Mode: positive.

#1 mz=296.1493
115.0393 19 (C5H7O3+ (loss of C10H15NO2)) / 139.0391 14 (C7H7O3+ (loss of C8H15NO2)) / 149.0961 20 (C10H13O+ (loss of C5H9NO4)) / 165.0910 21 (C10H13O2+ (loss of C5H9NO3)) / 169.0495 19 (C8H9O4+ (loss of C7H13NO)) / 191.1066 11 (C12H15O2+ (loss of C3H7NO3)) / 192.1019 13 (C11H14NO2+ (loss of C4H8O3)) / 197.0445 34 (C9H9O5+ (loss of C6H13N))
208.1331 14 (C12H18NO2+ (loss of C3H4O3)) / 215.0549 15 / 229.0706 19 / 238.1072 11 / 250.1437 33 (C14H20NO3+ (loss of CH2O2)) / 296.1511 100 (precursor)
Interpretation: C15H22NO5+; most likely C15H21NO5 as [M+H]+. No structure assigned. Confidence 0.88. Elutes at 3.2 min.

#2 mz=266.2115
98.0969 9 (C6H12N+ (loss of C10H16O2)) / 111.0445 10 (C6H7O2+ (loss of C10H21N)) / 139.0391 58 / 152.1434 9 (C10H18N+ (loss of C6H10O2)) / 154.1227 67 (C9H16NO+ (loss of C7H12O)) / 180.1384 40 (C11H18NO+ (loss of C5H10O)) / 198.1490 29 (C11H20NO2+ (loss of C5H8)) / 199.0602 27
234.0761 8 / 234.1125 13 / 248.0915 7 / 248.1278 32 / 248.2007 9 / 266.2111 100 (precursor)
Interpretation: Ion formula probably C16H28NO2+. Confidence 0.52. Elutes at 3.4 min.

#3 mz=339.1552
84.0450 12 (C4H6NO+) / 136.0758 37 (C8H10NO+) / 137.0598 23 (C8H9O2+) / 179.0703 35 (C10H11O3+ (loss of C6H12N2O3)) / 196.0969 27 (C10H14NO3+ (loss of C6H9NO3)) / 261.1230 14 / 262.1071 11 / 279.1342 14 (C14H19N2O4+ (loss of C2H4O2))
289.1183 16 (C15H17N2O4+ (loss of CH6O2)) / 304.1186 12 (C16H18NO5+ (loss of H2O + NH3)) / 307.1290 49 (C15H19N2O5+ (loss of CH4O)) / 321.1437 34 / 322.1284 27 / 339.1560 100 (precursor)
Interpretation: C16H23N2O6+; most likely C16H22N2O6 as [M+H]+. No structure assigned. Confidence 0.86. Elutes at 3.4 min.

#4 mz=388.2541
87.0447 4 (C4H7O2+) / 89.0603 100 (C4H9O2+) / 133.0861 68 (C6H13O3+) / 177.1123 17 (C8H17O4+) / 353.1260 4 / 371.2276 22
Interpretation: [M+NH4]+ of C16H34O9, probably Octaethylene glycol, OCCOCCOCCOCCOCCOCCOCCOCCO. Likely class: Organooxygen compounds. Confidence 0.90. Elutes at 3.4 min.
Structure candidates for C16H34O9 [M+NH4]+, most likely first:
- Octaethylene glycol, OCCOCCOCCOCCOCCOCCOCCOCCO (90%)
- none of these (10%)

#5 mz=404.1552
217.0861 40 (C13H13O3+ (loss of C4H13NO7)) / 245.0806 35 / 263.0923 38 (C14H15O5+ (loss of C3H11NO5)) / 277.1073 41 (C15H17O5+ (loss of C2H9NO5)) / 291.0868 40 (C15H15O6+ (loss of C2H11NO4)) / 305.1023 58 (C16H17O6+ (loss of CH9NO4)) / 309.0974 43 (C15H17O7+ (loss of C2H9NO3)) / 323.1131 85 (C16H19O7+ (loss of CH7NO3))
337.0919 34 / 341.1234 48 (C16H21O8+ (loss of CH5NO2)) / 351.1077 71 (C17H19O8+ (loss of 2 H2O + NH3)) / 351.1449 41 / 369.1167 100 / 404.1570 39 (precursor)
Interpretation: C17H26NO10+; most likely C17H22O10 as [M+NH4]+. No structure assigned. Confidence 0.94. Elutes at 3.7 min.

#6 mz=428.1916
169.0499 40 (C8H9O4+) / 287.0920 32 / 301.1082 33 (C17H17O5+ (loss of C3H13NO4)) / 329.1023 40 (C18H17O6+ (loss of C2H13NO3)) / 329.1394 40 (C19H21O5+ (loss of CH9NO4)) / 347.1129 67 (C18H19O7+ (loss of C2H11NO2)) / 347.1506 43 (C19H23O6+ (loss of CH7NO3)) / 357.1342 32 (C20H21O6+ (loss of H9NO3))
365.1218 46 / 375.1075 51 / 375.1453 56 (C20H23O7+ (loss of 2 H2O + NH3)) / 393.1185 100 / 393.1573 54 / 411.1234 60
Interpretation: C20H30NO9+; most likely C20H26O9 as [M+NH4]+. No structure assigned. Confidence 0.93. Elutes at 3.7 min.

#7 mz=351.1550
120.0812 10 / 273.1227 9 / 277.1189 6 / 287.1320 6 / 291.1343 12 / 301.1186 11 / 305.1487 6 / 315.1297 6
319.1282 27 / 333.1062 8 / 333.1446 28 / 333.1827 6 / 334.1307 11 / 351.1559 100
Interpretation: Ion formula probably C17H23N2O6+. This scan alone may not settle the call. Elutes at 3.4 min.

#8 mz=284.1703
89.0603 17 (C4H9O2+ (loss of C7H17NO5)) / 117.0549 100 (C5H9O3+ (loss of C6H17NO4)) / 133.0861 15 (C6H13O3+ (loss of C5H13NO4)) / 161.0810 5 / 267.1443 18 (C11H23O7+ (loss of NH3))
Interpretation: Tentatively COC(=O)COCCOCCOCCOCCO (C11H22O7, [M+NH4]+). Likely class: Carboxylic acids and derivatives. Confidence 0.69. Elutes at 3.4 min.
Structure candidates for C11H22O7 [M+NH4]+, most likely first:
- COC(=O)COCCOCCOCCOCCO (69%)
- none of these (31%)

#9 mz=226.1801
84.0814 19 (C5H10N+ (loss of C8H14O2)) / 124.0759 7 (C7H10NO+ (loss of C6H14O)) / 138.0915 3 (C8H12NO+ (loss of C5H12O)) / 152.1436 3 (C10H18N+ (loss of C3H6O2)) / 156.1021 4 (C8H14NO2+ (loss of C5H10)) / 166.0860 5 / 180.1017 2 / 183.1118 2
184.0604 2 / 194.0451 3 / 194.0813 17 / 194.1541 3 (C12H20NO+ (loss of CH4O)) / 208.0960 5 / 226.1802 100 (precursor)
Interpretation: C13H24NO2+; most likely C13H23NO2 as [M+H]+. No structure assigned. This scan alone may not settle the call. Confidence 0.79. Elutes at 3.5 min.

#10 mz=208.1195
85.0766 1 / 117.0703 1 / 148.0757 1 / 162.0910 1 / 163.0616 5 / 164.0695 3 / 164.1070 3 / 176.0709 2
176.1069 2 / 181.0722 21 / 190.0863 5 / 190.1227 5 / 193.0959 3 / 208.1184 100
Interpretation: Precursor loses C2H7N to 163.0616. By mass alone: 163.0616 C7H7N4O+. Elutes at 3.5 min.

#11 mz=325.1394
124.0760 15 (C7H10NO+) / 136.0758 31 (C8H10NO+ (loss of C7H11NO5)) / 153.1024 14 (C8H13N2O+ (loss of C7H8O5)) / 262.1082 15 (C14H16NO4+ (loss of CH5NO2)) / 265.1191 17 (C13H17N2O4+ (loss of C2H4O2)) / 275.1393 18 / 279.1336 15 / 280.1188 16 (C14H18NO5+ (loss of CH3NO))
293.1145 42 (C14H17N2O5+ (loss of CH4O)) / 293.1503 17 / 307.1284 47 / 307.1658 20 / 308.1139 29 (C15H18NO6+ (loss of NH3)) / 325.1400 100 (precursor)
Interpretation: Ion formula C15H21N2O6+; adduct and structure open. Confidence 0.99. Elutes at 3.2 min.

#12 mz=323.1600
245.1310 4 / 263.1030 5 (C13H15N2O4+ (loss of C3H8O)) / 263.1393 5 (C14H19N2O3+ (loss of C2H4O2)) / 273.1238 11 (C15H17N2O3+ (loss of CH6O2)) / 277.1176 6 / 277.1565 4 (C15H21N2O3+ (loss of CH2O2)) / 287.1361 4 / 291.0985 9
291.1344 16 (C15H19N2O4+ (loss of CH4O)) / 305.1130 14 / 305.1501 23 (C16H21N2O4+ (loss of H2O)) / 306.0984 5 / 306.1357 6 / 323.1627 100 (precursor)
Interpretation: Ion formula probably C16H23N2O5+. Confidence 0.81. Elutes at 3.3 min.

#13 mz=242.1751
81.0705 2 (C6H9+ (loss of C7H15NO3)) / 100.0762 30 (C5H10NO+ (loss of C8H14O2)) / 138.1278 12 (C9H16N+ (loss of C4H8O3)) / 150.1278 2 (C10H16N+ (loss of C3H8O3)) / 182.0813 3 / 210.0765 3 / 224.0915 1 / 224.1284 1
224.1641 4 / 242.1751 100 (precursor)
Interpretation: C13H24NO3+; most likely C13H23NO3 as [M+H]+. No structure assigned. Confidence 0.84. Elutes at 3.6 min.

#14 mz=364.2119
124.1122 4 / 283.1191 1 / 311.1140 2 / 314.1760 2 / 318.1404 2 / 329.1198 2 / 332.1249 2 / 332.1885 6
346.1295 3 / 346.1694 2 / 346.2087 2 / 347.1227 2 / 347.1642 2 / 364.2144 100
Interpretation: C20H30NO5+; most likely C20H29NO5 as [M+H]+. No structure assigned. Elutes at 3.2 min.

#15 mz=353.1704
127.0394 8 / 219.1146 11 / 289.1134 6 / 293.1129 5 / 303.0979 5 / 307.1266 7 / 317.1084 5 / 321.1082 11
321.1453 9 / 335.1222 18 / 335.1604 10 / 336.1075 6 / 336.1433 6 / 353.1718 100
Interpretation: Ion formula probably C17H25N2O6+. Another ion of the same compound would help confirm this. Elutes at 3.2 min.

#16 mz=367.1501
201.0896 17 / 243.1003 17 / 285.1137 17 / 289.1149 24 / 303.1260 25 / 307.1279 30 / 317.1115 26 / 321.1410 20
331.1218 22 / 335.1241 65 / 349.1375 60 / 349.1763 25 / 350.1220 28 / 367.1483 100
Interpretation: Ion formula probably C17H23N2O7+. The call may need more than this one scan. Elutes at 3.7 min.

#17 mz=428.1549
85.0290 30 (C4H5O2+) / 111.0443 34 (C6H7O2+) / 155.0341 34 (C7H7O4+) / 173.0446 30 (C7H9O5+) / 301.1077 36 (C17H17O5+ (loss of C2H9NO5)) / 319.1184 29 (C17H19O6+ (loss of C2H7NO4)) / 329.1388 30 / 347.1128 56 (C18H19O7+ (loss of CH7NO3))
357.1345 30 / 365.1239 45 (C18H21O8+ (loss of CH5NO2)) / 375.1070 61 / 375.1456 45 / 393.1150 100 / 411.1256 58
Interpretation: C19H26NO10+; most likely C19H22O10 as [M+NH4]+. No structure assigned. Confidence 0.96. Elutes at 3.4 min.

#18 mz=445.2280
75.0448 100 (C3H7O2+) / 87.0447 13 (C4H7O2+) / 89.0603 64 (C4H9O2+) / 99.0446 16 (C5H7O2+) / 113.0601 22 (C6H9O2+) / 117.0550 73 (C5H9O3+) / 129.0549 45 (C6H9O3+) / 131.0705 50 (C6H11O3+)
135.0653 26 (C5H11O4+) / 145.0861 16 (C7H13O3+) / 149.0810 15 (C6H13O4+) / 159.0653 63 (C7H11O4+) / 163.0966 22 (C7H15O4+) / 173.0812 16 (C8H13O4+)
Interpretation: C18H37O12+; most likely C18H36O12 as [M+H]+. No structure assigned. Confidence 0.79. Elutes at 3.5 min.

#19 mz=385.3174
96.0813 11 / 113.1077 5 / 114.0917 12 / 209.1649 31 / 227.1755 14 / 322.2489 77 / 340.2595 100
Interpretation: Precursor loses C2H7N to 340.2595. By mass alone: 114.0917 C6H12NO+, 96.0813 C6H10N+. Elutes at 3.7 min.

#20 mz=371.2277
87.0446 5 (C4H7O2+) / 89.0603 100 (C4H9O2+) / 133.0862 54 (C6H13O3+) / 177.1125 11 (C8H17O4+ (loss of C8H18O5)) / 336.1103 5 / 354.1172 5
Interpretation: Tentatively Octaethylene glycol, OCCOCCOCCOCCOCCOCCOCCOCCO (C16H34O9, [M+H]+). Confidence 0.65. Elutes at 3.6 min.
Structure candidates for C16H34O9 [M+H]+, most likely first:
- Octaethylene glycol, OCCOCCOCCOCCOCCOCCOCCOCCO (65%)
- none of these (35%)

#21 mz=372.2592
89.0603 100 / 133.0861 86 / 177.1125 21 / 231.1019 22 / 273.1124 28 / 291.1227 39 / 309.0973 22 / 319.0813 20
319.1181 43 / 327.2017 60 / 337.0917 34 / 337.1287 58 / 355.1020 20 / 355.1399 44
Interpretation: Ion formula C16H38NO8+; adduct and structure open. This scan alone may not settle the call. Much of the strong signal is not assigned to this ion. Elutes at 3.3 min.

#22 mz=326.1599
88.0399 19 (C3H6NO2+) / 169.0497 23 (C8H9O4+ (loss of C8H15NO2)) / 185.0446 19 (C8H9O5+ (loss of C8H15NO)) / 195.0289 18 (C9H7O5+ (loss of C7H17NO)) / 234.1129 19 (C13H16NO3+ (loss of C3H8O3)) / 245.0641 27 / 248.0913 23 / 280.1187 18 (C14H18NO5+ (loss of C2H6O))
280.1547 30 (C15H22NO4+ (loss of CH2O2)) / 294.0974 20 / 308.1137 39 / 308.1500 26 (C16H22NO5+ (loss of H2O)) / 309.1410 31 / 326.1617 100 (precursor)
Interpretation: C16H24NO6+; most likely C16H23NO6 as [M+H]+. No structure assigned. Confidence 0.88. Elutes at 3.5 min.

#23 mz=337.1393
111.0446 7 (C6H7O2+) / 121.0287 10 (C7H5O2+) / 259.1072 10 / 277.1183 14 (C14H17N2O4+ (loss of C2H4O2)) / 287.1031 13 (C15H15N2O4+ (loss of CH6O2)) / 291.1327 11 / 292.1165 7 / 301.1160 10
305.1133 32 (C15H17N2O5+ (loss of CH4O)) / 305.1496 12 / 319.1283 38 / 319.1655 14 / 320.1143 10 (C16H18NO6+ (loss of NH3)) / 337.1396 100 (precursor)
Interpretation: Ion formula probably C16H21N2O6+. Confidence 0.81. Elutes at 3.2 min.

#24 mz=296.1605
97.0289 2 (C5H5O2+ (loss of C9H17N3O2)) / 111.0443 2 (C6H7O2+ (loss of C8H15N3O2)) / 115.0393 8 (C5H7O3+ (loss of C9H15N3O)) / 137.0234 4 (C7H5O3+ (loss of C7H17N3O)) / 162.1026 24 (C9H12N3+ (loss of C5H10O4)) / 169.0496 12 (C8H9O4+ (loss of C6H13N3)) / 197.0445 41 (C7H7N3O4+•) / 215.0549 2
222.1485 3 / 229.0707 4 / 278.1030 4 / 278.1423 4 / 278.8839 4 / 296.1600 100 (precursor)
Interpretation: Ion formula probably C14H22N3O4+. Another ion of the same compound would help confirm this. Confidence 0.74. Elutes at 3.4 min.

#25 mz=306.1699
96.0813 13 (C6H10N+) / 119.0857 2 (C9H11+ (loss of C8H13NO4)) / 173.0597 2 (C11H9O2+ (loss of C6H15NO2)) / 177.0909 2 (C11H13O2+ (loss of C6H11NO2)) / 205.0859 3 (C12H13O3+ (loss of C5H11NO)) / 214.0865 3 / 228.1382 9 (C15H18NO+ (loss of C2H6O3)) / 256.1333 12 (C16H18NO2+ (loss of CH6O2))
260.1648 5 (C16H22NO2+ (loss of CH2O2)) / 274.1111 1 / 274.1440 21 (C16H20NO3+ (loss of CH4O)) / 288.1252 2 / 288.1595 16 (C17H22NO3+ (loss of H2O)) / 306.1701 100 (precursor)
Interpretation: C17H24NO4+; most likely C17H23NO4 as [M+H]+. No structure assigned. Confidence 0.89. Elutes at 3.7 min.

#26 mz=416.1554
89.0603 36 (C4H9O2+) / 133.0860 31 (C6H13O3+) / 271.0970 29 (C16H15O4+ (loss of C2H11NO6)) / 289.1073 38 (C16H17O5+ (loss of C2H9NO5)) / 317.1021 48 (C17H17O6+ (loss of CH9NO4)) / 317.1389 30 / 335.1127 75 (C17H19O7+ (loss of CH7NO3)) / 345.1337 33
353.1236 53 (C17H21O8+ (loss of CH5NO2)) / 363.1074 67 / 363.1445 43 / 381.1181 100 / 381.1561 30 / 399.1255 44
Interpretation: C18H26NO10+; most likely C18H22O10 as [M+NH4]+. No structure assigned. Confidence 0.98. Elutes at 3.5 min.

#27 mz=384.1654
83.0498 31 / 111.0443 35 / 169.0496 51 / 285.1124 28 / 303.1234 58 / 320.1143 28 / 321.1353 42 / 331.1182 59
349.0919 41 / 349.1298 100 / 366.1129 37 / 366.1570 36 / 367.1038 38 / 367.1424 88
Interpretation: Precursor loses H2O to 366.1570, H2O + NH3 to 349.1298. By mass alone: 111.0443 C6H7O2+, 83.0498 C5H7O+. Elutes at 3.3 min.

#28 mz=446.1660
259.0966 45 / 287.0919 52 (C16H15O5+ (loss of C3H13NO6)) / 305.1021 47 (C16H17O6+ (loss of C3H11NO5)) / 319.1181 59 (C17H19O6+ (loss of C2H9NO5)) / 333.0971 62 (C17H17O7+ (loss of C2H11NO4)) / 347.1125 71 / 351.1075 53 / 365.1240 93 (C18H21O8+ (loss of CH7NO3))
375.1030 42 / 379.1019 51 / 383.1347 52 (C18H23O9+ (loss of CH5NO2)) / 393.1136 94 / 393.1564 47 / 411.1260 100
Interpretation: Ion formula probably C19H28NO11+. Confidence 0.69. Elutes at 3.7 min.

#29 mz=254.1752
96.0812 2 (C6H10N+ (loss of C8H14O3)) / 105.0703 2 (C8H9+ (loss of C6H15NO3)) / 114.0917 4 (C6H12NO+ (loss of C8H12O2)) / 150.0914 2 (C9H12NO+ (loss of C5H12O2)) / 152.1070 2 (C9H14NO+ (loss of C5H10O2)) / 190.1591 1 (C13H20N+ (loss of CH2O2 + H2O)) / 194.0809 1 / 194.1541 5 (C12H20NO+ (loss of C2H4O2))
208.1696 2 (C13H22NO+ (loss of CH2O2)) / 218.1541 18 (C14H20NO+ (loss of 2 H2O)) / 222.0758 2 / 236.1292 2 / 236.1645 15 (C14H22NO2+ (loss of H2O)) / 254.1750 100 (precursor)
Interpretation: C14H24NO3+; most likely C14H23NO3 as [M+H]+. No structure assigned. Confidence 0.85. Elutes at 3.6 min.

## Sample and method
Source given for the study: environmental samples
MS platform: Q Exactive
Setting: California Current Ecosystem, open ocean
Material: seawater dissolved organic matter
Extract: solid-phase extraction, PPL cartridge
Dataset: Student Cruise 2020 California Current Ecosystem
Keywords: DOM, Ocean, CCE
Accession: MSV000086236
